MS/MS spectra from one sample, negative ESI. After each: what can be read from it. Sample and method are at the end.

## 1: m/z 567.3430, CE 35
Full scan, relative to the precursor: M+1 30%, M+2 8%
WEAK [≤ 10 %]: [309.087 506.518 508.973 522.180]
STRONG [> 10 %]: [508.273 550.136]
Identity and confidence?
Ranked ion formulas (unconfirmed): C33H47N2O6- (score 0.11, explains 31%). Observed at 95.1 min.

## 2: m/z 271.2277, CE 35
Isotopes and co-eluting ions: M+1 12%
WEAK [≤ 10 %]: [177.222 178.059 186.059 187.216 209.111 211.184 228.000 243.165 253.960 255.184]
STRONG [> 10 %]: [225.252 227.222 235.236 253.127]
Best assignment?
Best ion formula, uncertain: C16H31O3-. Some main peaks are unassigned, so the spectrum may be mixed. Observed at 96.5 min.

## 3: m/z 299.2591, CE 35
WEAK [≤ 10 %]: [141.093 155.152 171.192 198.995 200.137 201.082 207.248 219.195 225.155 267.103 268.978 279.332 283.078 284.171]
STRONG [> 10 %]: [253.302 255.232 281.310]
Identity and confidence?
Best ion formula, uncertain: C18H35O3-. Some main peaks are unassigned, so the spectrum may be mixed. Observed at 96.0 min.

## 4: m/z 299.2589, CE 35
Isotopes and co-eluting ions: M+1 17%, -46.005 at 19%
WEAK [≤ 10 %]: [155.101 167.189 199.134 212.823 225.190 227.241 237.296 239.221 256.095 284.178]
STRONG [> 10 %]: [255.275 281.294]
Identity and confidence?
Best ion formula, uncertain: C18H35O3-. Some main peaks are unassigned, so the spectrum may be mixed. Observed at 96.3 min.

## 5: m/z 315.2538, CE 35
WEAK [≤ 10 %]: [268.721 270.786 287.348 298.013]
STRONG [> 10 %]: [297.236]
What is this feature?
Best ion formula, uncertain: C18H35O4-. Some main peaks are unassigned, so the spectrum may be mixed. Observed at 96.6 min.

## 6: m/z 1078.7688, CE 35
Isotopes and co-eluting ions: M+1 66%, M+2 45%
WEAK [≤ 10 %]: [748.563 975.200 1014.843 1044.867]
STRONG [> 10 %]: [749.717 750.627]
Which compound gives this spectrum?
A weak lead: PS 53:5, C59H106NO10P, [M+CH3COO]-. (p = 0.52). Observed at 95.5 min.
Assigned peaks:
748.563 C44H79NO6P-
749.717 C52H93O2-
750.627 C45H84NO7-

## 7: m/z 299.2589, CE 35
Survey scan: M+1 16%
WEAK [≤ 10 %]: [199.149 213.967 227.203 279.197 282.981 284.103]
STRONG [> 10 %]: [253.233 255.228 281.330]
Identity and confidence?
Best ion formula, uncertain: C18H35O3-. This scan alone may not settle the call. Some main peaks are unassigned, so the spectrum may be mixed. Observed at 96.4 min.

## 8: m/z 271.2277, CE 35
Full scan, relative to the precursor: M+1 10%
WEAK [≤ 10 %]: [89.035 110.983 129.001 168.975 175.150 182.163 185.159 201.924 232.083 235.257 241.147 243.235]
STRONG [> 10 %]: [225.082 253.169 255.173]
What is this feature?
Best ion formula, uncertain: C16H31O3-. This scan alone may not settle the call. Some main peaks are unassigned, so the spectrum may be mixed. Observed at 96.0 min.

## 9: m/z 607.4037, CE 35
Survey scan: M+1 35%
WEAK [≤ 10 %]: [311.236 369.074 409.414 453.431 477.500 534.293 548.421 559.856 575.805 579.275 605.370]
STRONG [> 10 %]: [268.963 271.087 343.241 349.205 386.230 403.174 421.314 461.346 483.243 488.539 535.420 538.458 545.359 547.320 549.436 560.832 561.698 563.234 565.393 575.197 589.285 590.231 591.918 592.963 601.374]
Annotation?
Precursor loses C2H2O to 565.393, C6H10O4 to 461.346. Observed at 96.9 min.

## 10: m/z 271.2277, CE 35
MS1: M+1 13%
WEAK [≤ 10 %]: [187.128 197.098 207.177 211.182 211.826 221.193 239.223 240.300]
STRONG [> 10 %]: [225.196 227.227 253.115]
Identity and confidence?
Best ion formula, uncertain: C16H31O3-. Some main peaks are unassigned, so the spectrum may be mixed. Observed at 95.6 min.

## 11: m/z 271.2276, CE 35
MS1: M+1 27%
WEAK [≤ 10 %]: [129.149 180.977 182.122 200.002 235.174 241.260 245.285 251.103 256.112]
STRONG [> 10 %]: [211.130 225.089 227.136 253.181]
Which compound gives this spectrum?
Best ion formula, uncertain: C16H31O3-. Some main peaks are unassigned, so the spectrum may be mixed. Observed at 96.0 min.

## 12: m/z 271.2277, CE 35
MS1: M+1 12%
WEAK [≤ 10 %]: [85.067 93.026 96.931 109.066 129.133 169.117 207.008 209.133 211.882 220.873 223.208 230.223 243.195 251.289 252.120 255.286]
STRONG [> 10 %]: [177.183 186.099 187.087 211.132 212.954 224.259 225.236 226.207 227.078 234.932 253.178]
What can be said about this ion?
Best ion formula, uncertain: C16H31O3-. Some main peaks are unassigned, so the spectrum may be mixed. Observed at 96.8 min.

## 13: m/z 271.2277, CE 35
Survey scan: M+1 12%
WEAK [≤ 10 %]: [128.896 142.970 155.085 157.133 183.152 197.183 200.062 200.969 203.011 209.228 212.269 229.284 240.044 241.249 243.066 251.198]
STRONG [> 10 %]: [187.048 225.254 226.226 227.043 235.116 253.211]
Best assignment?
Best ion formula, uncertain: C16H31O3-. Some main peaks are unassigned, so the spectrum may be mixed. Observed at 96.9 min.

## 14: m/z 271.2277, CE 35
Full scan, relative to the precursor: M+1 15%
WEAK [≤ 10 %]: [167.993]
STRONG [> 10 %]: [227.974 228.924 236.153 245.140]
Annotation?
Best ion formula, uncertain: C16H31O3-. Some main peaks are unassigned, so the spectrum may be mixed. Observed at 97.2 min.

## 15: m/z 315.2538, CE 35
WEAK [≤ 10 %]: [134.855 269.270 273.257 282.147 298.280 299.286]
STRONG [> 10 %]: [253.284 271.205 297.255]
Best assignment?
Best ion formula, uncertain: C18H35O4-. Some main peaks are unassigned, so the spectrum may be mixed. Observed at 96.8 min.

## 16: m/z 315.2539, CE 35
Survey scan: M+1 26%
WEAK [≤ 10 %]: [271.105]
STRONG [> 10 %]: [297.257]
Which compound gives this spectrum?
Best ion formula, uncertain: C18H35O4-. Some main peaks are unassigned, so the spectrum may be mixed. Observed at 95.3 min.

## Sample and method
Listed for the study as a whole: Petroselinum crispum, blank sample
MS platform: LTQ-FT (Thermo Fisher Scientific)
Run details: organism: Petroselinum crispum; tissue: root; treatment: cultivation shelf grown, 15N labeled; cultivar: Paramount
Study: LC-MS analysis of parsley
Repository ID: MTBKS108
